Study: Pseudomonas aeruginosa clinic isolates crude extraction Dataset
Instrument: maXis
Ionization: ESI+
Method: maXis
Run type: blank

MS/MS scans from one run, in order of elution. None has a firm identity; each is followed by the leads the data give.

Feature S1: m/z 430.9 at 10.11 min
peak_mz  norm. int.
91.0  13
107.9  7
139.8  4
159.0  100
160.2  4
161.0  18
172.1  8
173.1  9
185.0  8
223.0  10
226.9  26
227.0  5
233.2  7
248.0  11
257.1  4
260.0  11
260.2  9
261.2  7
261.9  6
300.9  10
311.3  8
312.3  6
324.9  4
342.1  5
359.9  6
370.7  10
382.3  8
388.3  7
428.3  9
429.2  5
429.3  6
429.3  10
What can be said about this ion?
Likely inorganic or metal-containing ion. This scan alone may not settle the call. (p = 0.65)

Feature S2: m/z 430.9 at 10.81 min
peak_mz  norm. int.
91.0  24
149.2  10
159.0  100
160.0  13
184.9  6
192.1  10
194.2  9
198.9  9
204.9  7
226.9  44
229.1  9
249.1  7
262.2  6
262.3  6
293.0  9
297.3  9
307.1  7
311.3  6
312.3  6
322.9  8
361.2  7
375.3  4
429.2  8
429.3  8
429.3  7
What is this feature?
Likely inorganic or metal-containing ion. (p = 0.80)

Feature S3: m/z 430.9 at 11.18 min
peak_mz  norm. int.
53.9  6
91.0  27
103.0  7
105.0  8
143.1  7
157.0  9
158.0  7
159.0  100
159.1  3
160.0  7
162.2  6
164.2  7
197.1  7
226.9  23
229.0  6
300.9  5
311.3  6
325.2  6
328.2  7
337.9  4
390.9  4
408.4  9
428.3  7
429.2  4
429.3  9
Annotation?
Likely inorganic or metal-containing ion. This scan alone may not settle the call. (p = 0.71)

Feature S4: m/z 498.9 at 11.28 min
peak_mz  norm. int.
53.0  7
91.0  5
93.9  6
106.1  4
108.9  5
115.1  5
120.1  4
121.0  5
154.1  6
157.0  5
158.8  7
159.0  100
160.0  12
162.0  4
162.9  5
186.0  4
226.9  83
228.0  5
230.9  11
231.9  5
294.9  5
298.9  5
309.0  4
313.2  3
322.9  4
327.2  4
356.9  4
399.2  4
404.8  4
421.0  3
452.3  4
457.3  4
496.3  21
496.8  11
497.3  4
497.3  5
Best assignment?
Likely inorganic or metal-containing ion. (p = 0.65)

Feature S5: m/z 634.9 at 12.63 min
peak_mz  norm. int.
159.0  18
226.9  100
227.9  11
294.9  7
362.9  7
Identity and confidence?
Likely inorganic or metal-containing ion. (p = 0.80)

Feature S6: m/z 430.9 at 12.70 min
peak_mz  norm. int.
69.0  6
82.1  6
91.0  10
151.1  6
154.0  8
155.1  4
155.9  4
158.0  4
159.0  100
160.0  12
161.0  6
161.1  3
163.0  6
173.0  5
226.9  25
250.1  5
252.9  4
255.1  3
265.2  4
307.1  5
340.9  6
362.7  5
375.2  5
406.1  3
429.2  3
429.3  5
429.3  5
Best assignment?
Likely inorganic or metal-containing ion. This scan alone may not settle the call. (p = 0.62)

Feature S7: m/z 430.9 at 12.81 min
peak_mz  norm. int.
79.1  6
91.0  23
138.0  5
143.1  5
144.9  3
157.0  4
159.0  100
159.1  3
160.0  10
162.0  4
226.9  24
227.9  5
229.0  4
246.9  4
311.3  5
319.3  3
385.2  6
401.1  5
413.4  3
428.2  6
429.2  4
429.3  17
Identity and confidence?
Likely inorganic or metal-containing ion. (p = 0.80)

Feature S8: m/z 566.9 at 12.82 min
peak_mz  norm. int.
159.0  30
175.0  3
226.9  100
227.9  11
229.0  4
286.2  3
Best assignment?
Likely inorganic or metal-containing ion. (p = 0.80)

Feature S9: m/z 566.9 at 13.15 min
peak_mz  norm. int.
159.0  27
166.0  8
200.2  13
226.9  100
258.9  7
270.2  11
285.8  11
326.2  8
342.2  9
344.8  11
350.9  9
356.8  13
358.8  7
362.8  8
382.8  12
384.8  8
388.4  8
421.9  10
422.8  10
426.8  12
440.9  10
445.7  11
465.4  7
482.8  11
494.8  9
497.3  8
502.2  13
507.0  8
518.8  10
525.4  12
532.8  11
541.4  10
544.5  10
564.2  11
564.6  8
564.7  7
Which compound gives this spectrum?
Likely inorganic or metal-containing ion. (p = 0.65)

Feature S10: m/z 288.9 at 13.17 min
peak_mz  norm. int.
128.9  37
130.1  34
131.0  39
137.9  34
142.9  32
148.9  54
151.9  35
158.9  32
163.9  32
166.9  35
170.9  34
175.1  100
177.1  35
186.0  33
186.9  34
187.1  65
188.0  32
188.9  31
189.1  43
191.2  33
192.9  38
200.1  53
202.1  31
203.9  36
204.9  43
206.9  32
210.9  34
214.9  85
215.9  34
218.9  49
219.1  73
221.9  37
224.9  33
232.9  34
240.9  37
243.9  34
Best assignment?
Likely inorganic or metal-containing ion. (p = 0.65)
